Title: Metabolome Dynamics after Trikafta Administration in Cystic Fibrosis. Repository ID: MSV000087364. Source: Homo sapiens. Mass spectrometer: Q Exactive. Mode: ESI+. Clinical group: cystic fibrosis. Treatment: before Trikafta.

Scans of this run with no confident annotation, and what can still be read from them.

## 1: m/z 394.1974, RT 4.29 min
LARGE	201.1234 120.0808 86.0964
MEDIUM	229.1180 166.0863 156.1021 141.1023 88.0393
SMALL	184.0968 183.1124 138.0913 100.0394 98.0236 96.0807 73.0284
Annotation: Tentatively Asp-Ile-Phe, CCC(C)C(NC(=O)C(N)CC(=O)O)C(=O)NC(Cc1ccccc1)C(=O)O or a related isomer (C19H27N3O6, [M+H]+). Likely class: Polypeptides.
Chance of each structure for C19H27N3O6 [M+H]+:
- Asp-Ile-Phe, CCC(C)C(NC(=O)C(N)CC(=O)O)C(=O)NC(Cc1ccccc1)C(=O)O (0.52)
- Asp-Leu-Phe, CC(C)CC(NC(=O)C(N)CC(=O)O)C(=O)NC(Cc1ccccc1)C(=O)O (0.07)
- other (0.41)
Assigned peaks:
- 73.0284 C3H5O2+
- 86.0964 C5H12N+
- 88.0393 C3H6NO2+
- 100.0394 C4H6NO2+
- 120.0808 C8H10N+
- 141.1023 C7H13N2O+
- 156.1021 C8H14NO2+
- 166.0863 C9H12NO2+
- 183.1124 C9H15N2O2+
- 201.1234 C9H17N2O3+
- 229.1180 C10H17N2O4+

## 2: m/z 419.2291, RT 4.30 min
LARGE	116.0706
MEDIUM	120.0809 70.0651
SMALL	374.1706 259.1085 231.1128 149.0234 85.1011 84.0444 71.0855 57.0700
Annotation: Tentatively CC(C)CC(NC(=O)C(Cc1c[nH]c2ccccc12)NC(=O)C(N)C(C)O)C(=O)O or a related isomer (C21H30N4O5, [M+H]+). This scan alone may not settle the call.
Assigned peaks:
- 70.0651 C4H8N+
- 71.0855 C5H11+
- 84.0444 C4H6NO+
- 85.1011 C6H13+
- 116.0706 C5H10NO2+
- 120.0809 C8H10N+
- 149.0234 C8H5O3+
- 231.1128 C13H15N2O2+
- 374.1706 C19H24N3O5+ loss of C2H7N

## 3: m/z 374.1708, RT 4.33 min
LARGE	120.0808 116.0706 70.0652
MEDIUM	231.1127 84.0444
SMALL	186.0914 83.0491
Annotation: Tentatively O=C1CCC(C(=O)NC(Cc2ccccc2)C(=O)N2CCCC2C(=O)O)N1 or a related isomer (C19H23N3O5, [M+H]+).
Chance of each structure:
- O=C1CCC(C(=O)NC(Cc2ccccc2)C(=O)N2CCCC2C(=O)O)N1 as [M+H]+ (0.62)
- Glu-Phe-Pro, NC(CCC(=O)O)C(=O)NC(Cc1ccccc1)C(=O)N1CCCC1C(=O)O as [M+H-H2O]+ (0.08)
- other (0.30)
Assigned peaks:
- 70.0652 C4H8N+
- 83.0491 C5H7O+
- 84.0444 C4H6NO+
- 116.0706 C5H10NO2+
- 120.0808 C8H10N+
- 186.0914 C12H12NO+
- 231.1127 C13H15N2O2+

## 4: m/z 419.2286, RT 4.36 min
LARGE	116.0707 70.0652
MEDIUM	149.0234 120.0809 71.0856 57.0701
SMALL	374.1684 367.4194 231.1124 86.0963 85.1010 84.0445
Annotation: Tentatively CC(C)CC(NC(=O)C(Cc1c[nH]c2ccccc12)NC(=O)C(N)C(C)O)C(=O)O or a related isomer (C21H30N4O5, [M+H]+). This scan alone may not settle the call.
Assigned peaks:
- 57.0701 C4H9+
- 70.0652 C4H8N+
- 71.0856 C5H11+
- 84.0445 C4H6NO+
- 85.1010 C6H13+
- 86.0963 C5H12N+
- 116.0707 C5H10NO2+
- 120.0809 C8H10N+
- 149.0234 C8H5O3+
- 231.1124 C13H15N2O2+

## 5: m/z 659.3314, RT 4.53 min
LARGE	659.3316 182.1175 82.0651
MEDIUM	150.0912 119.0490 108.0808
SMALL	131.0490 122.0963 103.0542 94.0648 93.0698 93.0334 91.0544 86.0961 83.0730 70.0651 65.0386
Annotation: Tentatively COC(=O)C1C(OC(=O)C2C(c3ccccc3)C(C(=O)OC3CC4CCC(C3C(=O)OC)N4C)C2c2ccccc2)CC2CCC1N2C or a related isomer (C38H46N2O8, [M+H]+).
Chance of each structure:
- COC(=O)C1C(OC(=O)C2C(c3ccccc3)C(C(=O)OC3CC4CCC(C3C(=O)OC)N4C)C2c2ccccc2)CC2CCC1N2C as [M+H]+ (0.27)
- COC(=O)C1C(OC(=O)C2C(C(=O)OC3CC4CCC(C3C(=O)OC)N4C)C(c3ccccc3)C2c2ccccc2)CC2CCC1N2C as [M+H]+ (0.24)
- Methylecgonine cinnamate, COC(=O)C1C(OC(=O)C=Cc2ccccc2)CC2CCC1N2C as [2M+H]+ (0.15)
- other (0.34)
Assigned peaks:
- 70.0651 C4H8N+
- 82.0651 C5H8N+
- 86.0961 C5H12N+
- 91.0544 C7H7+
- 93.0334 C6H5O+
- 103.0542 C8H7+
- 108.0808 C7H10N+
- 119.0490 C8H7O+
- 122.0963 C8H12N+
- 131.0490 C9H7O+
- 150.0912 C9H12NO+
- 182.1175 C10H16NO2+
- 659.3316 C38H47N2O8+ (precursor)

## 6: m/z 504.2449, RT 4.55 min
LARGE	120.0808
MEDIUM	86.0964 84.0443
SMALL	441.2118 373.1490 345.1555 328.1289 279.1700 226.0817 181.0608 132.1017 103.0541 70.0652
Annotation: C24H34N5O7+; most likely C24H33N5O7 as [M+H]+. No structure assigned. Likely class: Polypeptides.
Assigned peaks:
- 84.0443 C4H6NO+
- 86.0964 C5H12N+
- 120.0808 C8H10N+
- 132.1017 C6H14NO2+
- 181.0608 C8H9N2O3+
- 279.1700 C15H23N2O3+
- 328.1289 C17H18N3O4+
- 345.1555 C17H21N4O4+
- 441.2118 C23H29N4O5+ loss of CH5NO2

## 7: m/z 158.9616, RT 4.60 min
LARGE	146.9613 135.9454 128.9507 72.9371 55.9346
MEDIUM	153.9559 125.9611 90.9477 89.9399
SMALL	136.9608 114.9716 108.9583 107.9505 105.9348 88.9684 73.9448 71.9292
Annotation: Reads as inorganic or metal-containing ion.

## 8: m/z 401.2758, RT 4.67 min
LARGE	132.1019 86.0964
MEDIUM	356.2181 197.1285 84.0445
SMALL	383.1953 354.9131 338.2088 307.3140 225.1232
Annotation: Mass differences fit C2H7N to 356.2181. Formula candidates: C19H37N4O5+ (score 0.67, explains 84%). Top candidate: [M+H]+ of C19H36N4O5. If C19H37N4O5+: assigned ions: 356.2181 C17H30N3O5+, 225.1232 C11H17N2O3+, 197.1285 C10H17N2O2+, 132.1019 C6H14NO2+, 86.0964 C5H12N+, 84.0445 C4H6NO+. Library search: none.

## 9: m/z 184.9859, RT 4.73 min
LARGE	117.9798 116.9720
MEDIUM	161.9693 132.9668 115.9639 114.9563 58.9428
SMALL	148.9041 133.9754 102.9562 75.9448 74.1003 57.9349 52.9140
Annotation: Reads as inorganic or metal-containing ion.

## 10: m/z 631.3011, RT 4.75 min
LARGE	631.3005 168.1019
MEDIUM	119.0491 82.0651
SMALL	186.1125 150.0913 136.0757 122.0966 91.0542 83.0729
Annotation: Tentative composition C36H43N2O8+.
Assigned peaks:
- 82.0651 C5H8N+
- 91.0542 C7H7+
- 119.0491 C8H7O+
- 122.0966 C8H12N+
- 150.0913 C9H12NO+
- 168.1019 C9H14NO2+
- 186.1125 C9H16NO3+
- 631.3005 C36H43N2O8+ (precursor)

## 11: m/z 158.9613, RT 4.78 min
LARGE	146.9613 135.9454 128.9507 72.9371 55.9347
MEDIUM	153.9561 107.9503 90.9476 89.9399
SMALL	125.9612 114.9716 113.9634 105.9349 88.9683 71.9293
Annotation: Reads as inorganic or metal-containing ion.

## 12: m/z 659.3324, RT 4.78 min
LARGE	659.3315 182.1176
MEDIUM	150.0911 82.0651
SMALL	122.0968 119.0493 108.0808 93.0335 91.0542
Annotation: Tentatively COC(=O)C1C(OC(=O)C2C(c3ccccc3)C(C(=O)OC3CC4CCC(C3C(=O)OC)N4C)C2c2ccccc2)CC2CCC1N2C or a related isomer (C38H46N2O8, [M+H]+).
Chance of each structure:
- COC(=O)C1C(OC(=O)C2C(c3ccccc3)C(C(=O)OC3CC4CCC(C3C(=O)OC)N4C)C2c2ccccc2)CC2CCC1N2C as [M+H]+ (0.27)
- COC(=O)C1C(OC(=O)C2C(C(=O)OC3CC4CCC(C3C(=O)OC)N4C)C(c3ccccc3)C2c2ccccc2)CC2CCC1N2C as [M+H]+ (0.24)
- Methylecgonine cinnamate, COC(=O)C1C(OC(=O)C=Cc2ccccc2)CC2CCC1N2C as [2M+H]+ (0.15)
- other (0.34)
Assigned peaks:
- 82.0651 C5H8N+
- 91.0542 C7H7+
- 108.0808 C7H10N+
- 119.0493 C8H7O+
- 122.0968 C8H12N+
- 150.0911 C9H12NO+
- 182.1176 C10H16NO2+
- 659.3315 C38H47N2O8+ (precursor)

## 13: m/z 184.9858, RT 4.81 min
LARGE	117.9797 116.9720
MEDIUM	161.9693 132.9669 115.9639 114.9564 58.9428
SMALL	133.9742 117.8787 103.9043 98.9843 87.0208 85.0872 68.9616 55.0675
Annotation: Reads as inorganic or metal-containing ion.

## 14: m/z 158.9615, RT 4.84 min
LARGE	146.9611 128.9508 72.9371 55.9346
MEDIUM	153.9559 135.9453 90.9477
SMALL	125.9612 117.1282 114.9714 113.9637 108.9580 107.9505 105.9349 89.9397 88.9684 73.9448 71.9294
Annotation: Reads as inorganic or metal-containing ion.

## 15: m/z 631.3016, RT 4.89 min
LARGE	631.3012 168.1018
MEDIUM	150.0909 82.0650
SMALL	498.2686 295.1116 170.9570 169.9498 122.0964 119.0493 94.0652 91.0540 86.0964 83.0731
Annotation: Tentative composition C36H43N2O8+.
Chance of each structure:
- CN1C2CCC1C(C(=O)O)C(OC(=O)C1C(c3ccccc3)C(C(=O)OC3CC4CCC(C3C(=O)O)N4C)C1c1ccccc1)C2 as [M+H]+ (in silico) (0.13)
- CN1C2CCC1C(C(=O)O)C(OC(=O)C=Cc1ccccc1)C2 as [2M+H]+ (0.05)
- CN1C2CCC1C(C(=O)O)C(OC(=O)C1C(C(=O)OC3CC4CCC(C3C(=O)O)N4C)C(c3ccccc3)C1c1ccccc1)C2 as [M+H]+ (in silico) (0.03)
- other (0.79)
Assigned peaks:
- 82.0650 C5H8N+
- 86.0964 C5H12N+
- 91.0540 C7H7+
- 119.0493 C8H7O+
- 122.0964 C8H12N+
- 150.0909 C9H12NO+
- 168.1018 C9H14NO2+
- 295.1116 C22H15O+
- 631.3012 C36H43N2O8+ (precursor)

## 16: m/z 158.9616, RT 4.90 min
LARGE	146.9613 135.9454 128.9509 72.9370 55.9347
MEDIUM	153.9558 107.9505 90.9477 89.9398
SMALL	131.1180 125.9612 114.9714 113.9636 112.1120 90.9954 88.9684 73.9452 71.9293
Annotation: Reads as inorganic or metal-containing ion.

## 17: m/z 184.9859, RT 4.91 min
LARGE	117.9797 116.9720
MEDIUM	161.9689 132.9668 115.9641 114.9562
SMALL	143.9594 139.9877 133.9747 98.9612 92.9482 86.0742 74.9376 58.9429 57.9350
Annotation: Reads as inorganic or metal-containing ion.

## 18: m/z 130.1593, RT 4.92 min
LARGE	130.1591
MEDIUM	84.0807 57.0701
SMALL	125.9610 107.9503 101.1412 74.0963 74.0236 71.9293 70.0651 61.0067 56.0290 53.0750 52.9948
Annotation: Tentative composition C8H20N+.

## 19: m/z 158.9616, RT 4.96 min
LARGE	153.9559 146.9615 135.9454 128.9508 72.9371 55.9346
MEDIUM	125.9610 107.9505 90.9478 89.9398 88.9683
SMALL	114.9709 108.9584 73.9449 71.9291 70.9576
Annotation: Reads as inorganic or metal-containing ion.
